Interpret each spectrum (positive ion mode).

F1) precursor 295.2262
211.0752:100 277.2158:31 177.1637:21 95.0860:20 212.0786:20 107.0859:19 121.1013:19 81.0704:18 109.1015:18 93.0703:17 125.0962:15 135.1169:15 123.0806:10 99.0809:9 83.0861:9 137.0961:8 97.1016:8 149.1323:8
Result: Losses from the precursor: H2O to 277.2158. Ion C18H31O3+, likely [M+H]+ of C18H30O3; structure open. Observed at 261 s.

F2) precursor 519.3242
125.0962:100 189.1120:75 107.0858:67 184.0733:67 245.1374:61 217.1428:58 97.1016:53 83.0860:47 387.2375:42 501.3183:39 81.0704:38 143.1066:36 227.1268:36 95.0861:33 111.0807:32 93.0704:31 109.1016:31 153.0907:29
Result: By mass alone: 125.0962 C8H13O+, 107.0858 C8H11+, 97.1016 C7H13+. Observed at 261 s.

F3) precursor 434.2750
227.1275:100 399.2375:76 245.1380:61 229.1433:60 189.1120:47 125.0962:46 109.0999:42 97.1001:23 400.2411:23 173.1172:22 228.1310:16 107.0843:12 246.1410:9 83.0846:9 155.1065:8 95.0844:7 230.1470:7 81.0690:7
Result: Losses from the precursor: H2O + NH3 to 399.2375. Fragment formulas: 399.2375 C21H35O7+, 245.1380 C12H21O5+, 229.1433 C12H21O4+, 227.1275 C12H19O4+, 189.1120 C9H17O4+, 125.0962 C8H13O+. Ion C21H40NO8+, likely [M+NH4]+ of C21H36O8; structure open. Observed at 261 s.

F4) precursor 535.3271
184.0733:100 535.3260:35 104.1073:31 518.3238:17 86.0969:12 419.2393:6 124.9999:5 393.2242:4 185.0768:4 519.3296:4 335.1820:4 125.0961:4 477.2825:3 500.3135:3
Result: By mass alone: 104.1073 C5H14NO+, 86.0969 C5H12N+. Often a marker: 104.1073 (choline); isomers are possible. Observed at 262 s.

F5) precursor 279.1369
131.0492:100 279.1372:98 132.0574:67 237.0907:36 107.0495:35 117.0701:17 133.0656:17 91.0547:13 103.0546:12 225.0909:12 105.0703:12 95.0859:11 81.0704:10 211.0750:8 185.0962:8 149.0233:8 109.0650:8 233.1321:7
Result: Losses from the precursor: C3H6 to 237.0907. Tentative composition C19H19O2+. Observed at 262 s.

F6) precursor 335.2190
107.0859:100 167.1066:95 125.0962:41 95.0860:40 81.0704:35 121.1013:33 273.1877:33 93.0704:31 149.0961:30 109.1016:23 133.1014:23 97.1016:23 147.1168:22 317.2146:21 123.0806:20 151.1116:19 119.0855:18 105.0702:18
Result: By mass alone: 125.0962 C8H13O+, 107.0859 C8H11+, 95.0860 C7H11+. Observed at 262 s.

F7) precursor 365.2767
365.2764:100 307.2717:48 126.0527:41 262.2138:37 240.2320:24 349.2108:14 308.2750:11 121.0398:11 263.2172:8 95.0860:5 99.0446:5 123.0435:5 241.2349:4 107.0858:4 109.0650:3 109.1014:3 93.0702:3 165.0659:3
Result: Fragments: 307.2717 C17H36N2NaO+, 126.0527 C4H9NNaO2+. [M+Na]+ of C19H38N2O3; probably Lauramidopropyl betaine, CCCCCCCCCCCC(=O)NCCC[N+](C)(C)CC(=O)[O-] or a near isomer. Observed at 262 s.
Possible structures for C19H38N2O3 [M+Na]+ (probability): Lauramidopropyl betaine, CCCCCCCCCCCC(=O)NCCC[N+](C)(C)CC(=O)[O-] (83%) | other (17%)

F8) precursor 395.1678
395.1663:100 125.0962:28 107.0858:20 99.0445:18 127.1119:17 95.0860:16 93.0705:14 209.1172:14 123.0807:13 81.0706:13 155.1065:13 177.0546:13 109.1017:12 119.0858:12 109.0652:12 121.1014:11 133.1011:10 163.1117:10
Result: By mass alone: 125.0962 C8H13O+, 107.0858 C8H11+, 99.0445 C5H7O2+. Ranked ion formulas (unconfirmed): C20H27O8+, score 0.25. Observed at 263 s.

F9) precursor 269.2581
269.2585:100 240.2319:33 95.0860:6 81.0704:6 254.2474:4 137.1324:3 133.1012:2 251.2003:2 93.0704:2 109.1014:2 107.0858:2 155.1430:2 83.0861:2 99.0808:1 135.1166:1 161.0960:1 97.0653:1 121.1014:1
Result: Tentative composition C16H33N2O+. Observed at 263 s.

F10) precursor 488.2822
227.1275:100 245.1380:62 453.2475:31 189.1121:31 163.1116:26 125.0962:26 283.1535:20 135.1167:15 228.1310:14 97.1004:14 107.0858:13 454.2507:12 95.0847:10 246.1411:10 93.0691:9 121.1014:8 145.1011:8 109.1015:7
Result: Losses from the precursor: H2O + NH3 to 453.2475. By mass alone: 135.1167 C10H15+, 125.0962 C8H13O+, 107.0858 C8H11+. Observed at 264 s.

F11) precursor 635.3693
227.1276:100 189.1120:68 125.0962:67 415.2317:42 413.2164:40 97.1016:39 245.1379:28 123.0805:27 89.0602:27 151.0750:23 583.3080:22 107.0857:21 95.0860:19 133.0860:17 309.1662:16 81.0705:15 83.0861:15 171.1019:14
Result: By mass alone: 125.0962 C8H13O+, 123.0805 C8H11O+, 97.1016 C7H13+. Observed at 264 s.

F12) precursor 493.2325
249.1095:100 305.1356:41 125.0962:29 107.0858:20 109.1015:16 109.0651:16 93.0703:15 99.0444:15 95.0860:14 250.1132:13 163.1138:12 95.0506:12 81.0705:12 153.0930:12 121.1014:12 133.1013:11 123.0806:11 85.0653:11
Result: By mass alone: 125.0962 C8H13O+, 109.1015 C8H13+, 107.0858 C8H11+. Observed at 264 s.

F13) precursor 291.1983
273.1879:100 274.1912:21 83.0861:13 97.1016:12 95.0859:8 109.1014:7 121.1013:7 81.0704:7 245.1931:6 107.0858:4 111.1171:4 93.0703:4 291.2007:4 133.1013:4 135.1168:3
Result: Losses from the precursor: H2O to 273.1879. Ranked ion formulas (unconfirmed): C15H31O3S+, score 0.77. The first would be C15H30O3S as [M+H]+. Assuming C15H31O3S+: assigned ions: 273.1879 C15H29O2S+, 83.0861 C6H11+. Observed at 264 s.

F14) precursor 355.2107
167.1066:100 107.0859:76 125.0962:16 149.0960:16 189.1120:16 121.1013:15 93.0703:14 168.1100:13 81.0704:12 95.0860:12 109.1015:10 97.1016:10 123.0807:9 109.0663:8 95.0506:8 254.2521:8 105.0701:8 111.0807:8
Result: Ion C19H31O6+, likely [M+H]+ of C19H30O6; structure open. Observed at 265 s.

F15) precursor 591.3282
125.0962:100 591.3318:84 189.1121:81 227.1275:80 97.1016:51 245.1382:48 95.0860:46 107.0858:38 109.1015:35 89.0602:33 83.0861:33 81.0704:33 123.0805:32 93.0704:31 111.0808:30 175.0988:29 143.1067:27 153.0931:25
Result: By mass alone: 125.0962 C8H13O+, 97.1016 C7H13+, 95.0860 C7H11+. Ranked ion formulas (unconfirmed): C34H48NaO7+, score 0.10; C31H47N2O9+, score 0.09. Observed at 265 s.

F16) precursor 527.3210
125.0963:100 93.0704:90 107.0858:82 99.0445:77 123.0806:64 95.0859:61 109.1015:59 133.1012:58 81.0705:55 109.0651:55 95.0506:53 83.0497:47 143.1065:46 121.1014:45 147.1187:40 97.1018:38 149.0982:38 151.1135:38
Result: Tentative composition C28H47O9+. This ion alone may not settle the call. Observed at 266 s.

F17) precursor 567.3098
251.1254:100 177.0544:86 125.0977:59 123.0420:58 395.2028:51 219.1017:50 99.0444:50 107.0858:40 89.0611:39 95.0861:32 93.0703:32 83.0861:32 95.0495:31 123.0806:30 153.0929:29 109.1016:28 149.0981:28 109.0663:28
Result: By mass alone: 107.0858 C8H11+, 99.0444 C5H7O2+, 95.0861 C7H11+. Observed at 266 s.

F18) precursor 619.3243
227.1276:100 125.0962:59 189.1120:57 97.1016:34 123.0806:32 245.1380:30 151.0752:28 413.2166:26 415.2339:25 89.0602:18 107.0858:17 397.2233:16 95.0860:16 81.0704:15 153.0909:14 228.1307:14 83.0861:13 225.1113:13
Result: By mass alone: 125.0962 C8H13O+, 123.0806 C8H11O+, 97.1016 C7H13+. Ranked ion formulas (unconfirmed): C37H47O8+, score 0.19. Observed at 266 s.

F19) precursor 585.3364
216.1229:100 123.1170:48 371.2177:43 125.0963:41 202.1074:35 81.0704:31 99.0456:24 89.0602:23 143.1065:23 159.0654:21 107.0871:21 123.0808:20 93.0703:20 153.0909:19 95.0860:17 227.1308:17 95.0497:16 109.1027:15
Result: By mass alone: 125.0963 C8H13O+, 123.1170 C9H15+, 81.0704 C6H9+. Ranked ion formulas (unconfirmed): C29H49N2O10+, score 0.12. Observed at 266 s.

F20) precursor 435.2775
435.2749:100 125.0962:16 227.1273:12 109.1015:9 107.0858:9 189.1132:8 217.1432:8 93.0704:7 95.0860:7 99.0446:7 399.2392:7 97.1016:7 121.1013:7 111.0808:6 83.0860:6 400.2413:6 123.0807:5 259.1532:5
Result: Losses from the precursor: H2O + NH3 to 400.2413. Tentative composition C21H40NO8+. What was isolated is the M+1 isotope of that ion. Observed at 267 s.

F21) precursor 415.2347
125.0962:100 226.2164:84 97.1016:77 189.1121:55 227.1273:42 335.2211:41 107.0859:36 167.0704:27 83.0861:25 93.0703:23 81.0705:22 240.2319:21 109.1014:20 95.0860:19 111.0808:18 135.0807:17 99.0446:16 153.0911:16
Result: Tentative composition C21H35O8+. This scan alone may not settle the call. Observed at 267 s.

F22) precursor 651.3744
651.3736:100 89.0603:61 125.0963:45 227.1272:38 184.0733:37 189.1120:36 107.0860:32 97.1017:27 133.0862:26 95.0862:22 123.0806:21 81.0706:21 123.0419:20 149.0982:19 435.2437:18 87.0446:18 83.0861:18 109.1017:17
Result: By mass alone: 125.0963 C8H13O+, 107.0860 C8H11+, 89.0603 C4H9O2+. Often a marker: 89.0603 (polyethylene glycol unit); isomers are possible. Observed at 267 s.

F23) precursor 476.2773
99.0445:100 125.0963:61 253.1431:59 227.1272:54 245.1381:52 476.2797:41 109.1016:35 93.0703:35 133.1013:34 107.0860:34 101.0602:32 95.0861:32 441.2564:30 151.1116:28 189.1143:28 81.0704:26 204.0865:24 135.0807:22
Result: By mass alone: 125.0963 C8H13O+, 109.1016 C8H13+, 99.0445 C5H7O2+. Ranked ion formulas (unconfirmed): C23H43NO7P+, score 0.54. The first would be C23H42NO7P as [M+H]+. Observed at 267 s.

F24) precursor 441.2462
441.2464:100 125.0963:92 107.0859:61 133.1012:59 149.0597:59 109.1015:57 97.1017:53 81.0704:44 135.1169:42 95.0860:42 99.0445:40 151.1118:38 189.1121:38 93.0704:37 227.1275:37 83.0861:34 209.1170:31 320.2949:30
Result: Tentative composition C23H37O8+. Observed at 268 s.

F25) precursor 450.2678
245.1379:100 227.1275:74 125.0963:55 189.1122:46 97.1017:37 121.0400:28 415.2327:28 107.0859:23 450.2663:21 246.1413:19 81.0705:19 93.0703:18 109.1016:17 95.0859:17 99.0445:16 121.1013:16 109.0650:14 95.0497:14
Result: Losses from the precursor: H2O + NH3 to 415.2327. Assigned ions: 245.1379 C12H21O5+, 227.1275 C12H19O4+, 125.0963 C8H13O+. Tentative composition C21H40NO9+. Observed at 268 s.

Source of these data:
Listed for the study as a whole: Homo sapiens, environmental samples
MS platform: Orbitrap (Q-Exactive)
Study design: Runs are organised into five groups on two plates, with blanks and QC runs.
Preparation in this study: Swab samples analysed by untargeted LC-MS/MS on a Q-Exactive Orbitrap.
Run details: material: swab
MassIVE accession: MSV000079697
